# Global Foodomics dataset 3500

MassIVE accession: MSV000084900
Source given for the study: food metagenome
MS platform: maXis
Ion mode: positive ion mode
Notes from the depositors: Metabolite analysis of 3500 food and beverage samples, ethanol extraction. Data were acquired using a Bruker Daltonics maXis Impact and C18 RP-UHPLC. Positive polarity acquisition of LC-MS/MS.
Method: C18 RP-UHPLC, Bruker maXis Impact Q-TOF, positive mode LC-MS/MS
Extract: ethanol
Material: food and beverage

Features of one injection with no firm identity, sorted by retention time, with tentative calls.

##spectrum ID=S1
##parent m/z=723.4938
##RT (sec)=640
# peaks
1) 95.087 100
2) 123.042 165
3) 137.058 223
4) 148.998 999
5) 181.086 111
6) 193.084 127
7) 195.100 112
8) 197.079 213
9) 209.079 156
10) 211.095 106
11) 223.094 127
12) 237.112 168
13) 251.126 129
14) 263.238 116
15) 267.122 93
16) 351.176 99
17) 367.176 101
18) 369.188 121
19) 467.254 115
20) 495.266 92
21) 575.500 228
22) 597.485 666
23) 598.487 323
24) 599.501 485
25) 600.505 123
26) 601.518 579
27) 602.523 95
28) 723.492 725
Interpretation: Assigned ions: 601.518 C37H70NaO4+, 599.501 C37H68NaO4+, 197.079 C8H14NaO4+, 148.998 C2H7NaO4P+, 137.058 C6H10NaO2+, 123.042 C5H8NaO2+. [M+Na]+ of C39H73O8P; a weak lead is 1-palmitoyl-2-linoleoyl-glycero-3-phosphoethanol, CCCCCC=CCC=CCCCCCCCC(=O)OC(COC(=O)CCCCCCCCCCCCCCC)COP(=O)(O)OCC or something close to it.
Ranked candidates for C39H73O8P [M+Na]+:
  1-palmitoyl-2-linoleoyl-glycero-3-phosphoethanol, CCCCCC=CCC=CCCCCCCCC(=O)OC(COC(=O)CCCCCCCCCCCCCCC)COP(=O)(O)OCC (21%)
  CCCCC=CCC=CCCCCCCCC(=O)OC(COC(=O)CCCCCCCCCCCCCCCC)COP(=O)(O)OCC (5%)
  CCCC=CCC=CCCCCCCCC(=O)OC(COC(=O)CCCCCCCCCCCCCCCCC)COP(=O)(O)OCC (5%)
  CCCCCC=CCC=CCCCCCCCC(=O)OC(COC(=O)C(C)CCCCCCCCCCCCC)COP(=O)(O)OCC (4%)
  not listed (65%)

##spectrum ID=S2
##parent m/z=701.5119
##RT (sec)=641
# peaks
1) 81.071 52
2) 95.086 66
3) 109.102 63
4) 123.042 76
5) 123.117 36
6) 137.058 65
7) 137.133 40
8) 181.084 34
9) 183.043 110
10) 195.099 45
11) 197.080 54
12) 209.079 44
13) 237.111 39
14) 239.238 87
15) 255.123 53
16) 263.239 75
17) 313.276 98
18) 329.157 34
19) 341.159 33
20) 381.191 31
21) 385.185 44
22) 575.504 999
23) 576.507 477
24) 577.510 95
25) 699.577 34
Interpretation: [M+H]+ of C39H73O8P; a weak lead is CCCCCC=CCC=CCCCCCCCC(=O)OCC(COP(=O)(O)OCC)OC(=O)CCCCCCCCCCCCCCC or something close to it. Class: Glycerophospholipids.
Ranked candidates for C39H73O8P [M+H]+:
  1-palmitoyl-2-linoleoyl-glycero-3-phosphoethanol, CCCCCC=CCC=CCCCCCCCC(=O)OC(COC(=O)CCCCCCCCCCCCCCC)COP(=O)(O)OCC (30%)
  CCCCCC=CCC=CCCCCCCCC(=O)OCC(COP(=O)(O)OCC)OC(=O)CCCCCCCCCCCCCCC (8%)
  CCCCCCCC=CCCCCCCCC(=O)OCC(COP(=O)(O)OCC)OC(=O)CCCCCCCC=CCCCCCCC (5%)
  CCCCCCC=CCC=CCCCCCCCC(=O)OC(COC(=O)CCCCCCCCCCCCCC)COP(=O)(O)OCC (4%)
  CCCC=CCCCCCCCC(=O)OCC(COP(=O)(O)OCC)OC(=O)CCCCCCCCCC=CCCCCCCCCC (4%)
  not listed (49%)

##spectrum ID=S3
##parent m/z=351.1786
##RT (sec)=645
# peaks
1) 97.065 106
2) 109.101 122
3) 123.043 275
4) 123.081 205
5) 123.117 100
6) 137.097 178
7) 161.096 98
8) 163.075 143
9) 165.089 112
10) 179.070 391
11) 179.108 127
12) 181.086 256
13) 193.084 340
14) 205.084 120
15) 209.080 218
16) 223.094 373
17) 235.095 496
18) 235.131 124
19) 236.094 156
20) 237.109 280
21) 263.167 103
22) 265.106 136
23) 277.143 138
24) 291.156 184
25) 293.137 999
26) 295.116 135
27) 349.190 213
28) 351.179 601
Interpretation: Losses from the precursor: C4H8 to 295.116, C2H4O2 to 291.156. Fragment formulas: 293.137 C14H22NaO5+, 235.095 C11H16NaO4+, 223.094 C10H16NaO4+. Likely formula C17H28O6 ([M+Na]+, ion C17H28NaO6+).

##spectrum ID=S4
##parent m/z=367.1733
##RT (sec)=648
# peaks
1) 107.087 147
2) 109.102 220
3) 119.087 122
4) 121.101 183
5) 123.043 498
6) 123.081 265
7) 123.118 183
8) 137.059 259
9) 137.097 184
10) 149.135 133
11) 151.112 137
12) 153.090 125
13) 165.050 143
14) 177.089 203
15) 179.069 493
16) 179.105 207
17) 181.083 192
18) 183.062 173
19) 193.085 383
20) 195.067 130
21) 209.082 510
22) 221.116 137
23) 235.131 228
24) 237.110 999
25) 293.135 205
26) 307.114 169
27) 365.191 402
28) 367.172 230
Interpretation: Losses from the precursor: C5H8O4 to 235.131, C6H10O4 to 221.116. Ion formula probably C17H28NaO7+. The call may need more than this one scan.

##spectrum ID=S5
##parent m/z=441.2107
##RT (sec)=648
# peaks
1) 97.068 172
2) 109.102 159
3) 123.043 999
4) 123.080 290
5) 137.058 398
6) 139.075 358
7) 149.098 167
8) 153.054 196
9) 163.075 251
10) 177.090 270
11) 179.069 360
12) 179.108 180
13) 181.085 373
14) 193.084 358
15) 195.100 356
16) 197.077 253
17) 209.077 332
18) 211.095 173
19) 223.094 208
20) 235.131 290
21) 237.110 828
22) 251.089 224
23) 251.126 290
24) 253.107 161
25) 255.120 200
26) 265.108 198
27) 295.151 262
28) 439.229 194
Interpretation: Losses from the precursor: C6H10O4 to 295.151. Ion formula probably C20H34NaO9+. This scan alone may not settle the call.

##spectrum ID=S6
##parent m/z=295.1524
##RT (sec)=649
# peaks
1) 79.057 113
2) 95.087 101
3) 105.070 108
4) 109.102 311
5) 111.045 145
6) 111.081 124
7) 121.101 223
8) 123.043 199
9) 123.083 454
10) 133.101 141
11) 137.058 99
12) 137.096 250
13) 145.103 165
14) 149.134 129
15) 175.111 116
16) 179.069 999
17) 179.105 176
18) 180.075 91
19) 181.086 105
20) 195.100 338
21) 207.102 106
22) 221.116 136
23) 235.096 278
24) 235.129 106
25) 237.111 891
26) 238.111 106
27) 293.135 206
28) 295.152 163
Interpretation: Losses from the precursor: C6H10O5 to 133.101. Ion formula probably C16H23O5+. The call may need more than this one scan.

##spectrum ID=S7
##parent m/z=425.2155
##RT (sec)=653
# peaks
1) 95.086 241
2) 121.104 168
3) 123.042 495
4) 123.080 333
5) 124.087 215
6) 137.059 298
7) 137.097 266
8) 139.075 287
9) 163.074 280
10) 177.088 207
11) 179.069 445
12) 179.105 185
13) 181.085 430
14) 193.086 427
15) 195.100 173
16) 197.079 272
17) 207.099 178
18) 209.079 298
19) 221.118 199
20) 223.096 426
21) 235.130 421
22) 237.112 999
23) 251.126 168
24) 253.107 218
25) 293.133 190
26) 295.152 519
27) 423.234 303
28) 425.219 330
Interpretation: Main product ions: 295.152 C14H24NaO5+, 181.085 C8H14NaO3+, 179.069 C8H12NaO3+, 123.042 C5H8NaO2+. Likely formula C20H34O8 ([M+Na]+, ion C20H34NaO8+).

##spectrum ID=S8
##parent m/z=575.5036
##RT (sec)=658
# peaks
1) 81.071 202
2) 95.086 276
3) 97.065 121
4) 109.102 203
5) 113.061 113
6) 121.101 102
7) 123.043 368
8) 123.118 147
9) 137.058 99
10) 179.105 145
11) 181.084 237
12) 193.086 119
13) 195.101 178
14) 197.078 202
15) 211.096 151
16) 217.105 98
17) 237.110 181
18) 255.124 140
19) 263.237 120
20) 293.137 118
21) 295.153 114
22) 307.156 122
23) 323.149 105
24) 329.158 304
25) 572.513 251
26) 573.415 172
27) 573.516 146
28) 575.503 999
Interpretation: Ion formula probably C37H67O4+. Another ion of the same compound would help confirm this.
